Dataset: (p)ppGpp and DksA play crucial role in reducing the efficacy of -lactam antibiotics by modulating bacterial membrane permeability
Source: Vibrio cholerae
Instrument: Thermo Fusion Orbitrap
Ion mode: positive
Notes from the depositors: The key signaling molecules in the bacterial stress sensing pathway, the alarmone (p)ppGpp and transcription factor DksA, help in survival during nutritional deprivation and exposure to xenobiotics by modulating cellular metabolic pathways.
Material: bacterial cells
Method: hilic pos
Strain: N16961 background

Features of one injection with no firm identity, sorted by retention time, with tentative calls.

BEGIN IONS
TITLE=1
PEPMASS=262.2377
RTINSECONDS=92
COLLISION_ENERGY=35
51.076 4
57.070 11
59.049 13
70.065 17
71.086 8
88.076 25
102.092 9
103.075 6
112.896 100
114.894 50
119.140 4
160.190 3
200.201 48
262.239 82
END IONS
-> The ion is C14H32NO3+. The spectrum may be mixed.

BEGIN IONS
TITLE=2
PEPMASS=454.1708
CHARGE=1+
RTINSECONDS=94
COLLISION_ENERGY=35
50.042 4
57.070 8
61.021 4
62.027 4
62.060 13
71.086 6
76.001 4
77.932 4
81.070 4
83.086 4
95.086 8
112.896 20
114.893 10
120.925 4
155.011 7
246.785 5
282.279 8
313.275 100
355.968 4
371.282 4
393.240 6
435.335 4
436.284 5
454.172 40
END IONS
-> Unassigned. The spectrum may be mixed.

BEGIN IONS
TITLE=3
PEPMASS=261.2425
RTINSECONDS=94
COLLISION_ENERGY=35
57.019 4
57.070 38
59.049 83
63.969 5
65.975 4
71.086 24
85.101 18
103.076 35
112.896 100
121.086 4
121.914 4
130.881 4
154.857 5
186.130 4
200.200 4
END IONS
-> Likely formula C15H32O3 ([M+H]+, ion C15H33O3+). Class: Organooxygen compounds.
Chance of each structure for C15H32O3 [M+H]+: 1-[2-(2-methoxyethoxy)ethoxy]decane, CCCCCCCCCCOCCOCCOC, p=0.45 | none of these, p=0.55
Peak formulas, by exact mass: 57.070 C4H9+ | 59.049 C3H7O+ | 71.086 C5H11+ (C10H22O3 lost) | 85.101 C6H13+ (C9H20O3 lost) | 103.076 C5H11O2+ (C10H22O lost) | 121.086 C5H13O3+ (C10H20 lost)

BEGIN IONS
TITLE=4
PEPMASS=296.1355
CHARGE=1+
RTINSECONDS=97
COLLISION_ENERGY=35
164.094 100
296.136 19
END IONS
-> Likely formula C12H17N5O4 ([M+H]+, ion C12H18N5O4+). A better scan would help confirm this.
Chance of each structure for C12H17N5O4 [M+H]+: N6,N6-Dimethyladenosine, CN(C)c1ncnc2c1ncn2C1OC(CO)C(O)C1O, p=0.35 | n6-ethyladenosine, CCNc1ncnc2c1ncn2C1OC(CO)C(O)C1O, p=0.04 | none of these, p=0.61
Peak formulas, by exact mass: 164.094 C7H10N5+ (C5H8O4 lost) | 296.136 C12H18N5O4+ (precursor)

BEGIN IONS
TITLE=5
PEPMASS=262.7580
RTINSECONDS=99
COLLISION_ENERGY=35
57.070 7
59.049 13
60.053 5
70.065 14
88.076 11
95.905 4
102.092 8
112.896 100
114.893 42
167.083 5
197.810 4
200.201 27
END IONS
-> Not annotated. The spectrum may be mixed.

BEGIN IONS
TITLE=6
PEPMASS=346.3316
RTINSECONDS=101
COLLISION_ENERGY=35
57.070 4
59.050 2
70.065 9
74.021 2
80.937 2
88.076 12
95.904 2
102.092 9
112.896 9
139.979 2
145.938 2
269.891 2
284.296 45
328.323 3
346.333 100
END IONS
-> Tentatively 2-[2-(2-hydroxyethoxy)ethyl-tetradecylamino]ethanol, CCCCCCCCCCCCCCN(CCO)CCOCCO or a related isomer (C20H43NO3, [M+H]+).
Chance of each structure for C20H43NO3 [M+H]+: 2-[2-(2-hydroxyethoxy)ethyl-tetradecylamino]ethanol, CCCCCCCCCCCCCCN(CCO)CCOCCO, p=0.52 | none of these, p=0.48
Peak formulas, by exact mass: 57.070 C4H9+ | 59.050 C3H7O+ | 70.065 C4H8N+ | 88.076 C4H10NO+ | 102.092 C5H12NO+ | 284.296 C18H38NO+ (C2H6O2 lost) | 328.323 C20H42NO2+ (H2O lost) | 346.333 C20H44NO3+ (precursor)

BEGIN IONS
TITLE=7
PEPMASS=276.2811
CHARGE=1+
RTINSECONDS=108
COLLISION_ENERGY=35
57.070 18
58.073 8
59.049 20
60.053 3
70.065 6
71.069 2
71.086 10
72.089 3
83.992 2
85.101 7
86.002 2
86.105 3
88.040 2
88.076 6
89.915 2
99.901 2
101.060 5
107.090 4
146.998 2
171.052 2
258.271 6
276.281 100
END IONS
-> Unknown. The spectrum may be mixed.

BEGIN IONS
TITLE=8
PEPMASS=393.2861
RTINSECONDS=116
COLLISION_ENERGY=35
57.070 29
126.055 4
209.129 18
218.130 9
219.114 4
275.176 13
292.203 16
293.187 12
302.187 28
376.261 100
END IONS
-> Tentatively CC(C)(C)C(=O)Nc1cc(NC(=O)C(C)(C)C)cc(NC(=O)C(C)(C)C)c1 or a related isomer (C21H33N3O3, [M+NH4]+). Class: Benzene and substituted derivatives. The spectrum may be mixed.
Chance of each structure for C21H33N3O3 [M+NH4]+: CC(C)(C)C(=O)Nc1cc(NC(=O)C(C)(C)C)cc(NC(=O)C(C)(C)C)c1, p=0.35 | none of these, p=0.65
Peak formulas, by exact mass: 57.070 C4H9+ | 126.055 C6H8NO2+ | 209.129 C11H17N2O2+ (C10H20N2O lost) | 218.130 C12H16N3O+ (C9H21NO2 lost) | 219.114 C12H15N2O2+ (C9H22N2O lost) | 275.176 C16H23N2O2+ (C5H14N2O lost) | 292.203 C16H26N3O2+ (C5H11NO lost) | 293.187 C16H25N2O3+ (C5H12N2 lost) | 376.261 C21H34N3O3+ (NH3 lost)

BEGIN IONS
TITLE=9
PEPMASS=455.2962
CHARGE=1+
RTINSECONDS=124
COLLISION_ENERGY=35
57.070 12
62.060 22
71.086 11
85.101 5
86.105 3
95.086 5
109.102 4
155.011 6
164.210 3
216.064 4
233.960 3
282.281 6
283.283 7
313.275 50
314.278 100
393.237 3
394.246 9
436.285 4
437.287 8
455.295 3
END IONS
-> The ion is C21H45NO7P+. The selected precursor is its M+1 isotope peak.

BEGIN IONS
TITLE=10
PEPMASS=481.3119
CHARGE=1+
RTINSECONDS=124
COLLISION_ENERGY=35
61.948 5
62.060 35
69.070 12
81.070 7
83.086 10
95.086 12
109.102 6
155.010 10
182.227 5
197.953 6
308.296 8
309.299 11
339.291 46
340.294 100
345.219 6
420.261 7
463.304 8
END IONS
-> The ion is C23H47NO7P+. Class: Glycerophospholipids. The selected precursor is its M+1 isotope peak.

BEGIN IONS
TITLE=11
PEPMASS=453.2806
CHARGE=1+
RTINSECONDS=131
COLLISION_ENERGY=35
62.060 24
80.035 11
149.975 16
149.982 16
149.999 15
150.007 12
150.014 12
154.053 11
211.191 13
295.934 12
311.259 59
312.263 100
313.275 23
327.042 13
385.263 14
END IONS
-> The ion is C21H43NO7P+. The selected precursor is its M+1 isotope peak.

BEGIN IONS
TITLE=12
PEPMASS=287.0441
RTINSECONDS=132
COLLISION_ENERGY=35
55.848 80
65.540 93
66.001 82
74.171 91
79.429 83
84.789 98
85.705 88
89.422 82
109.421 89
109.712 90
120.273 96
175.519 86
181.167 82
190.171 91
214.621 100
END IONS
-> Ion formula probably C10H13N4O2S2+. The selected precursor is its M+2 isotope peak.

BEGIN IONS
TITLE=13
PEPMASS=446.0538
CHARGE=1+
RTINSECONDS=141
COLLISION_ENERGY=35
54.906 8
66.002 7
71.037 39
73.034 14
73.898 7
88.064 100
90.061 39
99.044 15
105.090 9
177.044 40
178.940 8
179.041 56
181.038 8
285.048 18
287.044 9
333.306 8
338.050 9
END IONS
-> No confident match or formula.

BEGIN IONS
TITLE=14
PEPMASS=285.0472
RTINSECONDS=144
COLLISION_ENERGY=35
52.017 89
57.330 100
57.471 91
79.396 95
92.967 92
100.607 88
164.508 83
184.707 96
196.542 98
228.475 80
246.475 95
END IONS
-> Ion formula probably C10H13N4O2S2+. A better scan would help confirm this. Much of the strong signal is not assigned to this ion.

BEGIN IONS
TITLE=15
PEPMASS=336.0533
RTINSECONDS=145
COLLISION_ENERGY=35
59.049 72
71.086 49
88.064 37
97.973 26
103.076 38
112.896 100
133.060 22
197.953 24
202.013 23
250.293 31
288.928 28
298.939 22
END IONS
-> Unknown.

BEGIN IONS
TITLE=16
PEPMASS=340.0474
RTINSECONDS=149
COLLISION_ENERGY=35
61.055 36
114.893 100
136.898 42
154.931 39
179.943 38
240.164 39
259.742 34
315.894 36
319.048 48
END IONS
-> Likely inorganic or metal-containing ion.

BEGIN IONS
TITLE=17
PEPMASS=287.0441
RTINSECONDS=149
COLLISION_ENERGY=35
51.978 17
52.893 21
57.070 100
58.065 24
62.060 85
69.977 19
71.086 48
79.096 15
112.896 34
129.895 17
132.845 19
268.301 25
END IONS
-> Not annotated. The spectrum may be mixed.

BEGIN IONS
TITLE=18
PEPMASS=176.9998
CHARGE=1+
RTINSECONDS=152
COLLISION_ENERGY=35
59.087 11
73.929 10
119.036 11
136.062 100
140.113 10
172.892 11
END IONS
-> No confident match or formula.

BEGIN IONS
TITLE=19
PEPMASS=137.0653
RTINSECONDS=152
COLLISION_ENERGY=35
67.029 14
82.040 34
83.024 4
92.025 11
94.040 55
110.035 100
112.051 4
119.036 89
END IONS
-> The ion is C5H6N5+. Class: Imidazopyrimidines. The selected precursor is its M+1 isotope peak. The spectrum may be mixed.
